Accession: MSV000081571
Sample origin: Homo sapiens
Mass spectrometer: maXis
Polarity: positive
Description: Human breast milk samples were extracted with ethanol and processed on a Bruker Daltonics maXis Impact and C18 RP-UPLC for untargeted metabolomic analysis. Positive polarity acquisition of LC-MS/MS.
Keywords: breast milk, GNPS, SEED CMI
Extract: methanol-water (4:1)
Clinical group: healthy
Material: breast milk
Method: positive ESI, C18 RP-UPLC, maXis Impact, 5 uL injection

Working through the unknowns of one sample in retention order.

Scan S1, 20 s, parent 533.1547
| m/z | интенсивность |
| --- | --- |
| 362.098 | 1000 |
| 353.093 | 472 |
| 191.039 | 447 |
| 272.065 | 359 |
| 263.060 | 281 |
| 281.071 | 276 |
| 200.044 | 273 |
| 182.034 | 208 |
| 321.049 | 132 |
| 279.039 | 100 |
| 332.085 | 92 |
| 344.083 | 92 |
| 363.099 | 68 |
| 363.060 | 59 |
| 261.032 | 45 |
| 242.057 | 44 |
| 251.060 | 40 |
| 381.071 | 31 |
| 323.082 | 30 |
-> Precursor loses C6H12O6 to 353.093. Formula candidates: C20H29N4O11S+, score 0.14.

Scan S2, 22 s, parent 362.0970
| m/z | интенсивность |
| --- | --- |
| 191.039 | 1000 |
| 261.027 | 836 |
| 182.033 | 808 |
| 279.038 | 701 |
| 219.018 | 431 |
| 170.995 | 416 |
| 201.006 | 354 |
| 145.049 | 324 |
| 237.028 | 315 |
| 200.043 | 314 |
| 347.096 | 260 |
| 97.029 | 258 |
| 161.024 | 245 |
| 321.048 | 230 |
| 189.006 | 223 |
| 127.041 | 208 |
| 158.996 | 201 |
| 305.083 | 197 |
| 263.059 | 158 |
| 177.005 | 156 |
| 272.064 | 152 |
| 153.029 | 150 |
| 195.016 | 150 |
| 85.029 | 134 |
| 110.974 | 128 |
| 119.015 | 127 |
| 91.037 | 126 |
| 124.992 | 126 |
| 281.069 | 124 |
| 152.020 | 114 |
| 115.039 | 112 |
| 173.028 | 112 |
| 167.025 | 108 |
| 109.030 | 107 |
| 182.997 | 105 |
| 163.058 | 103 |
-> Precursor loses C6H12O6 to 182.033. By mass alone: 153.029 C6H5N2O3+, 115.039 C5H7O3+.

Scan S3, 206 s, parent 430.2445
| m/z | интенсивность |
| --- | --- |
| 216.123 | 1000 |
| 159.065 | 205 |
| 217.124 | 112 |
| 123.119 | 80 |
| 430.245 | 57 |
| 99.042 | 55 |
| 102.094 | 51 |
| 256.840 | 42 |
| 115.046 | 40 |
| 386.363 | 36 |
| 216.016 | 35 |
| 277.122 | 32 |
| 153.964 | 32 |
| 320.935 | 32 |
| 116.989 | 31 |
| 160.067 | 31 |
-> Tentative composition C21H36NO8+. A better scan would help confirm this.
Peak formulas, by exact mass: 430.245 = C21H36NO8+ precursor | 216.123 = C10H18NO4+ | 159.065 = C7H11O4+

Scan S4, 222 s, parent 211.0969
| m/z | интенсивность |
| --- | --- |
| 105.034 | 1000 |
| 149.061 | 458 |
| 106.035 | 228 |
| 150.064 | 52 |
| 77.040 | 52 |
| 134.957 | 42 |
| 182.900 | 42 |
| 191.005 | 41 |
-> Tentatively 2-(2-Hydroxyethoxy)ethyl benzoate, O=C(OCCOCCO)c1ccccc1 (C11H14O4, [M+H]+). Class: Benzene and substituted derivatives. A better scan would help confirm this.
Peak formulas, by exact mass: 149.061 = C9H9O2+ loss of C2H6O2 | 105.034 = C7H5O+
Possible structures for C11H14O4 [M+H]+ (probability): 2-(2-Hydroxyethoxy)ethyl benzoate, O=C(OCCOCCO)c1ccccc1: 0.66 | none of these: 0.34

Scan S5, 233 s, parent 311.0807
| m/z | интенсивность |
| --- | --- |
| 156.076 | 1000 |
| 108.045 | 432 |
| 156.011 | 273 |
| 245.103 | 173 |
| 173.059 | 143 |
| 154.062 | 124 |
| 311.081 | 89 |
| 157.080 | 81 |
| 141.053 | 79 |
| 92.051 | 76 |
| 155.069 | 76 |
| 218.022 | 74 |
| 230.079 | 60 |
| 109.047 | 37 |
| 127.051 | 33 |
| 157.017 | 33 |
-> [M+H]+ of C12H14N4O4S, probably Sulfadimethoxine, COc1cc(NS(=O)(=O)c2ccc(N)cc2)nc(OC)n1. Class: Benzene and substituted derivatives.
Peak formulas, by exact mass: 311.081 = C12H15N4O4S+ precursor | 245.103 = C12H13N4O2+ loss of H2O2S | 218.022 = C6H8N3O4S+ loss of C6H7N | 173.059 = C9H7N3O+• | 156.076 = C6H10N3O2+ | 156.011 = C6H6NO2S+ | 154.062 = C6H8N3O2+ | 108.045 = C6H6NO+
Possible structures for C12H14N4O4S [M+H]+ (probability): Sulfadimethoxine, COc1cc(NS(=O)(=O)c2ccc(N)cc2)nc(OC)n1: 0.78 | sulphamoprine, COc1cc(OC)nc(NS(=O)(=O)c2ccc(N)cc2)n1: 0.09 | Sulfadoxine, COc1ncnc(NS(=O)(=O)c2ccc(N)cc2)c1OC: 0.05 | none of these: 0.08

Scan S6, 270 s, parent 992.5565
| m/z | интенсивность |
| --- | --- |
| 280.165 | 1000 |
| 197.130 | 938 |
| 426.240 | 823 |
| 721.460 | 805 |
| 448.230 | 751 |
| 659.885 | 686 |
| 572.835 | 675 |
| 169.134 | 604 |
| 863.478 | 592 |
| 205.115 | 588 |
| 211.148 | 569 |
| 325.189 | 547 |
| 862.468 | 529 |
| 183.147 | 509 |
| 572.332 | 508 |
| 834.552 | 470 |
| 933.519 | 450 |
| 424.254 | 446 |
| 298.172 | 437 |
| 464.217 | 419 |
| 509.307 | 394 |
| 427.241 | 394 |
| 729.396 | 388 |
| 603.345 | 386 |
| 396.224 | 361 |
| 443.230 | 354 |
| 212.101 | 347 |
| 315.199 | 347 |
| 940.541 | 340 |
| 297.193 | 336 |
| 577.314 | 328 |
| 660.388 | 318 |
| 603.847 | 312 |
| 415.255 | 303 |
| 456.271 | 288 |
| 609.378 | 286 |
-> By mass alone: 169.134 C9H17N2O+.

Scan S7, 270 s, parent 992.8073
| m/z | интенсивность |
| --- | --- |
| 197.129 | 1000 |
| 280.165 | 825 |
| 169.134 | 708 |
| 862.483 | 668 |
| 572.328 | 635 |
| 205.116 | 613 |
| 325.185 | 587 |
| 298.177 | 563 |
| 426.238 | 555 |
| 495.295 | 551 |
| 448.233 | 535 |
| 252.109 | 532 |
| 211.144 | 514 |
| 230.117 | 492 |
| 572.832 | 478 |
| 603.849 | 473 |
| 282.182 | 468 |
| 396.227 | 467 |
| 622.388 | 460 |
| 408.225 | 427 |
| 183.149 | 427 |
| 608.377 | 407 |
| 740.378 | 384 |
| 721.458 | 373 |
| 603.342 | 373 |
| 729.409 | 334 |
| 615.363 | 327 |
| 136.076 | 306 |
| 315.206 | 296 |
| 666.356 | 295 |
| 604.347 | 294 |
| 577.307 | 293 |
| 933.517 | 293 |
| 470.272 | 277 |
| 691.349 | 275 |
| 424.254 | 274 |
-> By mass alone: 169.134 C9H17N2O+, 136.076 C8H10NO+.

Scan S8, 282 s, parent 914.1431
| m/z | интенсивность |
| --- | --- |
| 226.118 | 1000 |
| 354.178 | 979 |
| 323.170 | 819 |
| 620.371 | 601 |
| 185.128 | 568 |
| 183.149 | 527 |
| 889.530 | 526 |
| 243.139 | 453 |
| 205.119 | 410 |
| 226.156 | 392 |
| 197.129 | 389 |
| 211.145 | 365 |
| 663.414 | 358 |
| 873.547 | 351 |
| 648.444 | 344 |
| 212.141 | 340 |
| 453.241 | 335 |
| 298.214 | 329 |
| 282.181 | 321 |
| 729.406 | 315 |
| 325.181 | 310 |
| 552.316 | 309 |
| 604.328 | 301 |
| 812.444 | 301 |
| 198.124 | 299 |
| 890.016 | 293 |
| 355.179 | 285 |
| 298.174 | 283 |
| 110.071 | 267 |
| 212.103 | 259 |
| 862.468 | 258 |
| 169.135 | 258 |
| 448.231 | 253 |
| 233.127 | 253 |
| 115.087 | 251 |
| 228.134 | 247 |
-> By mass alone: 115.087 C5H11N2O+, 110.071 C5H8N3+.

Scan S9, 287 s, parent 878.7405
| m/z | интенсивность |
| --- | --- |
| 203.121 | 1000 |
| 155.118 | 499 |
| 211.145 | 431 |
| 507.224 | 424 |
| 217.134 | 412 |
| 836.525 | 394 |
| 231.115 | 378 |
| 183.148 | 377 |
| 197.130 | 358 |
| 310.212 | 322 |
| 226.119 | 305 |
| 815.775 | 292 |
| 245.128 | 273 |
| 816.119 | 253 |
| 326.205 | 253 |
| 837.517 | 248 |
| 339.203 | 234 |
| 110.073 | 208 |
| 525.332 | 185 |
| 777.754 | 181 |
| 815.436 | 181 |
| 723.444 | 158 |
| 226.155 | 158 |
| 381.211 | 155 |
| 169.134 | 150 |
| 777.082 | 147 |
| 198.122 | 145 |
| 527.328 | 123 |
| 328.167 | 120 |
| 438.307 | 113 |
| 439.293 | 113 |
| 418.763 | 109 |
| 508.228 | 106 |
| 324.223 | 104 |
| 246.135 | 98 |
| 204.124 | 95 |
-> By mass alone: 169.134 C9H17N2O+, 155.118 C8H15N2O+.

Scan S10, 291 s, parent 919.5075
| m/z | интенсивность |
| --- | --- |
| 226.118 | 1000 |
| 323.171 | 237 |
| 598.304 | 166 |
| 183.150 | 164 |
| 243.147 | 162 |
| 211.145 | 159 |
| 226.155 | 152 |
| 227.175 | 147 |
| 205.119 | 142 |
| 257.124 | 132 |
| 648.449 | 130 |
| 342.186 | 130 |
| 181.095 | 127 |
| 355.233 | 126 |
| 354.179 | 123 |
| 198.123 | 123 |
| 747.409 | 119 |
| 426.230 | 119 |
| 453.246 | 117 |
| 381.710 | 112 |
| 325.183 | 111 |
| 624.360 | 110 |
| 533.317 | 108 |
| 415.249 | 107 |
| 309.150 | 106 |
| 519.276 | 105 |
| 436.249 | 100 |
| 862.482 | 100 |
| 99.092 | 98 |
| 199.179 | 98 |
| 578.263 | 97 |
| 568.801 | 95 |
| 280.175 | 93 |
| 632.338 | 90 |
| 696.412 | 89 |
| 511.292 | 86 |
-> Tentative composition C51H67N8O8+. A better scan would help confirm this.
Peak formulas, by exact mass: 862.482 = C49H64N7O7+ loss of C2H3NO | 696.412 = C41H54N5O5+ | 624.360 = C42H46N3O2+ | 325.183 = C10H25N6O6+ | 280.175 = C12H26NO6+ | 227.175 = C12H23N2O2+ | 226.155 = C11H20N3O2+ | 226.118 = C10H16N3O3+ | 198.123 = C9H16N3O2+ | 183.150 = C10H19N2O+ | 99.092 = C5H11N2+
Possible structures for C51H66N8O8 [M+H]+ (probability): CCn1c(-c2cnccc2COC)c2c3cc(ccc31)-c1cc(O)cc(c1)CC(NC(=O)C(C(C)C)N(C)C(=O)C1CCN(C(=O)C3CN3C)C1)C(=O)N1CCCC(N1)C(=O)OCC(C)(C)C2: 0.06 | CCn1c(-c2cccnc2C(C)OC)c2c3cc(ccc31)-c1cc(O)cc(c1)CC(NC(=O)C(C(C)C)N(C)C(=O)C1CCN(C(=O)C3CN3)C1)C(=O)N1CCCC(N1)C(=O)OCC(C)(C)C2: 0.05 | C=NCCC(=O)N1CCC(C(=O)N(C)C(C(=O)NC2Cc3cc(O)cc(c3)-c3ccc4c(c3)c(c(-c3cnccc3COC)n4CC)CC(C)(C)COC(=O)C3CCCN(N3)C2=O)C(C)C)C1: 0.04 | CCn1c(-c2cnccc2COC)c2c3cc(ccc31)-c1cc(O)cc(c1)CC(NC(=O)C(C(C)C)N(C)C(=O)C1CCN(C(=O)C3CN3)CC1)C(=O)N1CCCC(N1)C(=O)OCC(C)(C)C2: 0.04 | CCn1c(-c2cnccc2COC)c2c3cc(ccc31)-c1cc(O)cc(c1)CC(NC(=O)C(C(C)C)N(C)C(=O)C1CCN(C(=O)N3CC3C)C1)C(=O)N1CCCC(N1)C(=O)OCC(C)(C)C2: 0.04 | none of these: 0.77

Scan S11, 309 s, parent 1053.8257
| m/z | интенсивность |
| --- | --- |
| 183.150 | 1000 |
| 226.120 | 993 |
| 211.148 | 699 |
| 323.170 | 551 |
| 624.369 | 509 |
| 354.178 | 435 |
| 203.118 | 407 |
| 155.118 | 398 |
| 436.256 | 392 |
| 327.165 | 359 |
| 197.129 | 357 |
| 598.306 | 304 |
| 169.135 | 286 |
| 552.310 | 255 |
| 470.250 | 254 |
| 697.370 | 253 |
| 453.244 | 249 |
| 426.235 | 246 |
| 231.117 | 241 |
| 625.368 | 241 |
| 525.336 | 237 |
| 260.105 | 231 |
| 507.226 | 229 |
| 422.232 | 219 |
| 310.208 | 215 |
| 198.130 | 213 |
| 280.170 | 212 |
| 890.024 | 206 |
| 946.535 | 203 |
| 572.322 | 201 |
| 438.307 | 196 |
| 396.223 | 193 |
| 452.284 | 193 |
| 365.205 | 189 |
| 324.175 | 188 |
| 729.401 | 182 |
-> By mass alone: 155.118 C8H15N2O+.

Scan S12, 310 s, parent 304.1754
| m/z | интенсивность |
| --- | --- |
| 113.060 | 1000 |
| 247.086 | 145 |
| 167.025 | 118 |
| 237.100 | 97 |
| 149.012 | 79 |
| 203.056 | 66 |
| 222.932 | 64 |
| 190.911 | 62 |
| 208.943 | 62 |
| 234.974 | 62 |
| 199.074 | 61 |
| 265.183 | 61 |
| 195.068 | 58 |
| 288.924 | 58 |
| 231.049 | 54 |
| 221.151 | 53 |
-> Tentatively C=C(C)C(=O)OCCOCCOCCOC(=O)C(=C)C (C14H22O6, [M+NH4]+). A better scan would help confirm this.
Peak formulas, by exact mass: 113.060 = C6H9O2+
Possible structures for C14H22O6 [M+NH4]+ (probability): C=C(C)C(=O)OCCOCCOCCOC(=O)C(=C)C: 0.51 | none of these: 0.49

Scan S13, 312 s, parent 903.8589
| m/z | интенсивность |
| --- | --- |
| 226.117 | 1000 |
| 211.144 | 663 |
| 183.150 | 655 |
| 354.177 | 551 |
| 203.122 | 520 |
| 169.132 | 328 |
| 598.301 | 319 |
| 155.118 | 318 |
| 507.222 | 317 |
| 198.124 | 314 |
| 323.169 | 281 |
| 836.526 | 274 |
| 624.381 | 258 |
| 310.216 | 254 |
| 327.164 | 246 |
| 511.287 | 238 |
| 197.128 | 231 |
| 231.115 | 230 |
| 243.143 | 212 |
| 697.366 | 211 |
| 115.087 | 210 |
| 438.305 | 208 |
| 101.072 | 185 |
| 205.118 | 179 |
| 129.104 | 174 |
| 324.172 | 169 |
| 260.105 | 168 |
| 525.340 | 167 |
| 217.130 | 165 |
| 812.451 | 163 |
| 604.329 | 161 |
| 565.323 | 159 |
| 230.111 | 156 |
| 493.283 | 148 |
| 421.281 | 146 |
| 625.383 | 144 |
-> By mass alone: 155.118 C8H15N2O+, 115.087 C5H11N2O+.

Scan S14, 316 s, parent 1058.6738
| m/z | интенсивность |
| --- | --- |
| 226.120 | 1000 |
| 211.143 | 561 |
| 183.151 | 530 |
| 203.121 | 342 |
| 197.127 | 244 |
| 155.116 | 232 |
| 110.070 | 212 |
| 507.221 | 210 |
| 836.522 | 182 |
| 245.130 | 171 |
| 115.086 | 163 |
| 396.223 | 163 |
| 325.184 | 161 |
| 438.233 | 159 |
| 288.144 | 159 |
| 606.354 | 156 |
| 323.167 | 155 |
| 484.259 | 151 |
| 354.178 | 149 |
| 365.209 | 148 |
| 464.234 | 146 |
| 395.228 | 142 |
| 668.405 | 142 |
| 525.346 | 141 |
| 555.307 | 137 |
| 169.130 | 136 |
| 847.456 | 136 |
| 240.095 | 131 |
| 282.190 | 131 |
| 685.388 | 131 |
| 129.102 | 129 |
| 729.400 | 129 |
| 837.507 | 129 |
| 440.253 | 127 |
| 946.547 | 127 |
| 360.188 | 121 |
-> [M+Na]+ of C53H93N7O13; a weak lead is CCC(C)CCCCCCCCC1CC(O)=NC(CCC(=O)O)C(O)=NC(CC(C)C)C(O)=NC(CC(C)C)C(O)=NC(C(C)C)C(O)=NC(CC(=O)O)C(O)=NC(CC(C)C)C(O)=NC(CC(C)C)C(=O)O1 or something close to it. Class: Peptidomimetics.
Peak formulas, by exact mass: 946.547 = C45H77N7NaO13+ | 847.456 = C40H66N5NaO13+• | 240.095 = C8H15N3NaO4+ | 197.127 = C8H18N2NaO2+ | 169.130 = C7H18N2NaO+ | 129.102 = C6H13N2O+ | 115.086 = C5H11N2O+

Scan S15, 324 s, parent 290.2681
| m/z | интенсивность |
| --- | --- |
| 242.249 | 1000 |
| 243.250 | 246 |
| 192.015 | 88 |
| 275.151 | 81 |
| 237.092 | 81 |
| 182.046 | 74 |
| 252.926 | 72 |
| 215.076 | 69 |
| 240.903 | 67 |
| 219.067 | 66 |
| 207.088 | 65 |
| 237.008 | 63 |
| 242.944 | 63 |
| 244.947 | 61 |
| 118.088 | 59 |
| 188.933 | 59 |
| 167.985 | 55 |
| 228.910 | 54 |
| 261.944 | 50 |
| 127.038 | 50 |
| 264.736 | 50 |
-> Tentative composition C16H36NO3+. A better scan would help confirm this.
Peak formulas, by exact mass: 242.249 = C15H32NO+ loss of CH4O2
